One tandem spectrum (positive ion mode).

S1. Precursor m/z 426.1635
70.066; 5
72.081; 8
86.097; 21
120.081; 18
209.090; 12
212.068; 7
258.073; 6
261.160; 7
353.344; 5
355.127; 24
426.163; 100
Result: Fragments with one fitting formula: 120.081 C8H10N+, 86.097 C5H12N+. Commonly read as 120.081 (phenylalanine immonium), 86.097 (leucine or isoleucine immonium), though other structures fit. Formula candidates: C20H25N3NaO6+ 0.21. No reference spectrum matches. It comes off at 117 s.

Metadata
Organism: Solanum tuberosum
MS platform: Orbitrap
Study design: Potato tubers of several cultivars, mock-inoculated or inoculated with the fungus Colletotrichum coccodes, were profiled by untargeted LC-HRMS/MS. The study looks for constitutive and induced resistance-related metabolites linked to quantitative resistance to black dot.
Material: tuber skin (periderm)
Extract: methanol with 1% acetic acid
Keywords: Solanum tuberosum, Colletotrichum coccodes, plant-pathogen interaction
